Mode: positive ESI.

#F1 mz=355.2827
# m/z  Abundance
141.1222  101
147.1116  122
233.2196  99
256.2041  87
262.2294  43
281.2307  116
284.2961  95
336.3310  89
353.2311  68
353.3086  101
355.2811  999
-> Ion formula probably C21H39O4+. This scan alone may not settle the call. Eluted at 8.8 min.

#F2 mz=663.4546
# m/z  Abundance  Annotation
157.1210  28
251.0253  30
251.0504  75
307.0971  32
327.0755  244  C18H16O4P+
328.0792  67
354.2405  25
379.2858  30
383.1408  377  C22H24O4P+
384.1083  25
384.1463  74
421.2869  27  C25H42O3P+
439.1975  409
440.2049  101
495.2645  597  C30H40O4P+
496.2174  51
496.2723  248
497.2624  71
551.3279  281  C34H48O4P+
552.3322  154
553.3277  27
607.3893  370  C38H56O4P+ loss of C4H8
608.3264  45
608.3956  145
609.3845  33
661.4371  28
661.5278  49
663.4557  999  C42H64O4P+ (precursor)
-> Likely Tris(2,4-di-tert-butylphenyl)phosphate, CC(C)(C)c1ccc(OP(=O)(Oc2ccc(C(C)(C)C)cc2C(C)(C)C)Oc2ccc(C(C)(C)C)cc2C(C)(C)C)c(C(C)(C)C)c1 (C42H63O4P, [M+H]+). Likely class: Organic phosphoric acids and derivatives. Eluted at 8.9 min.
Chance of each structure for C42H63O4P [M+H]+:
- Tris(2,4-di-tert-butylphenyl)phosphate, CC(C)(C)c1ccc(OP(=O)(Oc2ccc(C(C)(C)C)cc2C(C)(C)C)Oc2ccc(C(C)(C)C)cc2C(C)(C)C)c(C(C)(C)C)c1: 82%
- none of these: 18%

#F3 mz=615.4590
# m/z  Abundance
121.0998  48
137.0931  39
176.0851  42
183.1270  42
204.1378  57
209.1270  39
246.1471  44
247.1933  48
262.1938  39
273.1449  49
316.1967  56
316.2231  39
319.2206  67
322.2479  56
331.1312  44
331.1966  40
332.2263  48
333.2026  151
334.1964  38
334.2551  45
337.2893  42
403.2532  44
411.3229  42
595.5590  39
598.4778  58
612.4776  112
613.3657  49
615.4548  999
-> Formula: undetermined. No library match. Eluted at 9.0 min.

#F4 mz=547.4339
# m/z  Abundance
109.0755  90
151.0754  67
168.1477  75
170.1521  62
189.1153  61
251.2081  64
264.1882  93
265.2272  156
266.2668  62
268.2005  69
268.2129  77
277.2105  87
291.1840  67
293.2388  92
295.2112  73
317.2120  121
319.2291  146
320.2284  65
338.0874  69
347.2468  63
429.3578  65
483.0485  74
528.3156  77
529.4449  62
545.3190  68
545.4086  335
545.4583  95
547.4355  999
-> Ion formula probably C32H60NaO5+. This ion alone may not settle the call. Eluted at 9.0 min.

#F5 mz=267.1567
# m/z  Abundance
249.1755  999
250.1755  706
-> Ion formula probably C15H23O4+. This scan alone may not settle the call. Eluted at 9.0 min.

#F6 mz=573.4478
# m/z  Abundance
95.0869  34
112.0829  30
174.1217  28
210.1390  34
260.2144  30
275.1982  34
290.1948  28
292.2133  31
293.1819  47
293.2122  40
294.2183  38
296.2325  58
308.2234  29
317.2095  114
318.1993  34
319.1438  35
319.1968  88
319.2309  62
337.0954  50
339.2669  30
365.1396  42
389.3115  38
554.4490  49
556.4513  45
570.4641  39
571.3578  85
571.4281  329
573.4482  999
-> Ion formula probably C34H62NaO5+. This ion alone may not settle the call. Eluted at 9.1 min.

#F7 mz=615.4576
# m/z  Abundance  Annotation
95.0879  120
181.1542  97
193.1826  73
233.1876  91
243.2140  80
259.2133  70
260.1630  79
283.2849  70
293.2742  80
297.2858  86
298.2471  82
315.1887  100
317.1257  73
318.1984  89
321.2803  218  C21H37O2+
328.1627  90
331.2097  113
333.2025  711  C18H30NaO4+
334.2144  329
335.2182  103
337.2712  214
339.3031  79
502.4803  79
596.4568  76
598.4590  86
613.4214  107
613.4580  111
615.4633  999
-> Ion formula probably C36H64NaO6+. Eluted at 9.1 min.

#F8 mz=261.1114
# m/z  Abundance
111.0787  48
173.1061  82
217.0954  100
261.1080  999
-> The ion is C13H18NaO4+. This ion alone may not settle the call. Eluted at 9.1 min.

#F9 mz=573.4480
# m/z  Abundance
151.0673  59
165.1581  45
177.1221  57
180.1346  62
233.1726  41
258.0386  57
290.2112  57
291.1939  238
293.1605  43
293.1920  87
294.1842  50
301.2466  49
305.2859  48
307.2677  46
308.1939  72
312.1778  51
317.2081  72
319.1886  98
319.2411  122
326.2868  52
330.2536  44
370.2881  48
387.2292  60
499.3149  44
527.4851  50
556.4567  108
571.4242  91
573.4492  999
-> Ion formula probably C34H62NaO5+. This ion alone may not settle the call. Eluted at 9.2 min.

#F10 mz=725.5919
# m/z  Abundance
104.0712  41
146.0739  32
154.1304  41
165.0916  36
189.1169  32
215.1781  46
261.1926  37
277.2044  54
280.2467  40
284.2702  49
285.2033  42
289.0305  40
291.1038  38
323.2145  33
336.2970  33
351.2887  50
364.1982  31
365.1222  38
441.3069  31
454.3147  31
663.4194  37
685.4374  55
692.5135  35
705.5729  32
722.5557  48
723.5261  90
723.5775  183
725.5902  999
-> By mass alone: 104.0712 C4H10NO2+. Formula: undetermined. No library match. Eluted at 9.3 min.

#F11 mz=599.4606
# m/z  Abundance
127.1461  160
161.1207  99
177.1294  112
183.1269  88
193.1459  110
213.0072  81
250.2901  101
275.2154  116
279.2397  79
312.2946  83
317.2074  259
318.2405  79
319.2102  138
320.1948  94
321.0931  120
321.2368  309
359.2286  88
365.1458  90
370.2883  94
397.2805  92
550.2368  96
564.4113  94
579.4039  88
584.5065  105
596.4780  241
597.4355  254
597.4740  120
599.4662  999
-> Ion formula probably C38H63O5+. This scan alone may not settle the call. Some main peaks are unassigned, so the spectrum may be mixed. Eluted at 9.3 min.

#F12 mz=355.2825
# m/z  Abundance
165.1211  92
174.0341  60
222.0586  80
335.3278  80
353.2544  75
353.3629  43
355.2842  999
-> Ion formula probably C21H39O4+. This scan alone may not settle the call. Eluted at 9.3 min.

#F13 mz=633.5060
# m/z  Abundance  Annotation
141.1322  131
179.1107  90
185.1359  115
191.1917  105
207.0973  117  C7H15N2O5+
239.2379  135  C16H31O+
251.1941  101  C11H27N2O4+
274.7421  113
275.0905  127
275.2118  115  C17H27N2O+
277.2157  131  C18H29O2+
278.2151  117
292.1631  94
314.2738  101
321.2294  82
337.2669  90
353.2278  94  C15H33N2O7+
367.2712  92  C18H39O7+
373.1675  129
391.3388  160  C22H47O5+
596.3942  127
615.5005  117  C34H67N2O7+ loss of H2O
615.5264  111
616.4885  84
617.5305  103
630.4734  129
631.4971  191
633.5048  999  C34H69N2O8+ (precursor)
-> Ion formula probably C34H69N2O8+. This scan alone may not settle the call. Eluted at 9.5 min.
Chance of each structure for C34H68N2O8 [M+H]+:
- rhizochalin, CC(N)C(O)CCCCCCCC(=O)CCCCCCCCCCCCCCC(OC1OC(CO)C(O)C(O)C1O)C(C)N: 30%
- CC(N)C(O)CCCCCCCCCCCCCCC(=O)CCCCCCCC(OC1OC(CO)C(O)C(O)C1O)C(C)N: 3%
- none of these: 67%

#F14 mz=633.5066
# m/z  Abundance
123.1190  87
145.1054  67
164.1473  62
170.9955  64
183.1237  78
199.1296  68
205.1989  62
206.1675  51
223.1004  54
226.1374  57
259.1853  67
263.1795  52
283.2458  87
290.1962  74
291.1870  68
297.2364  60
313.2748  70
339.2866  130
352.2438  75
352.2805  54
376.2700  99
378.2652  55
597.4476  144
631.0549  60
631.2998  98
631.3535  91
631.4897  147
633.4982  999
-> Ion formula probably C34H69N2O8+. This scan alone may not settle the call. Eluted at 9.5 min.

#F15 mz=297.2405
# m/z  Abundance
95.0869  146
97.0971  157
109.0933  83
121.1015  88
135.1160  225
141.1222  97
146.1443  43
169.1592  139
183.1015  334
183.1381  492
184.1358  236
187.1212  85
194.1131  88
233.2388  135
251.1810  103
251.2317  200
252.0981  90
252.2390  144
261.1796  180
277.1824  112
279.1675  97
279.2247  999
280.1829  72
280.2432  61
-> The ion is C18H33O3+. This scan alone may not settle the call. Some main peaks are unassigned, so the spectrum may be mixed. Eluted at 9.5 min.

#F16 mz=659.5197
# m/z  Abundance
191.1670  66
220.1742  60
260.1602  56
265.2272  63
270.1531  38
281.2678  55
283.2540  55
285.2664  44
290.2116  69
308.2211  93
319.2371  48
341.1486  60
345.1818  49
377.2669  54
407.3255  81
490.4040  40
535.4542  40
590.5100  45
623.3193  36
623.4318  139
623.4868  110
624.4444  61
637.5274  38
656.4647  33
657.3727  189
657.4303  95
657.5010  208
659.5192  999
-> Ion formula probably C39H72NaO6+. This scan alone may not settle the call. Eluted at 9.5 min.

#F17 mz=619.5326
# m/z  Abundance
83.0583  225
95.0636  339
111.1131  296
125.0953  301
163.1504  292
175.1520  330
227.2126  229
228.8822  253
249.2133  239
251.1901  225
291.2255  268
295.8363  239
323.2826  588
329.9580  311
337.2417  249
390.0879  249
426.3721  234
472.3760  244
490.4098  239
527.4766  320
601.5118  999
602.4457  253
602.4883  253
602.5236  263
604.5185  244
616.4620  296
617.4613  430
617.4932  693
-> Ion formula probably C39H71O5+. This scan alone may not settle the call. Some main peaks are unassigned, so the spectrum may be mixed. Eluted at 9.5 min.

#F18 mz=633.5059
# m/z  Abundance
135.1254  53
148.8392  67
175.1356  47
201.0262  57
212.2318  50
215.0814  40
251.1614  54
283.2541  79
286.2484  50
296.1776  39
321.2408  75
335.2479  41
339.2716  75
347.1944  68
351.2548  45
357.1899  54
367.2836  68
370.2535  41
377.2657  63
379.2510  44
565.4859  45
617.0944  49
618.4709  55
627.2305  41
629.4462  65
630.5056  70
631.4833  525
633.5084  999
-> Ion formula probably C34H69N2O8+. This scan alone may not settle the call. Eluted at 9.5 min.

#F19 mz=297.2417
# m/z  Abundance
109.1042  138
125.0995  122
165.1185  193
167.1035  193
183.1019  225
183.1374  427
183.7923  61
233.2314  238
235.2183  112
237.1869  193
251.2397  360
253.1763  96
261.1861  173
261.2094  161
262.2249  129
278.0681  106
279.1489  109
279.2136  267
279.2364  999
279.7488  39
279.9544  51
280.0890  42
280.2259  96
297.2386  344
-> Ion formula probably C18H33O3+. Some main peaks are unassigned, so the spectrum may be mixed. Eluted at 9.6 min.

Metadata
Sample origin: Homo sapiens
Acquired on: maXis
Run details: extract: 80% methanol; treatment: decomposition of donor body outdoors; method: reverse phase C18, positive ESI, maXis II; clinical group: deceased; material: skin swab
Project: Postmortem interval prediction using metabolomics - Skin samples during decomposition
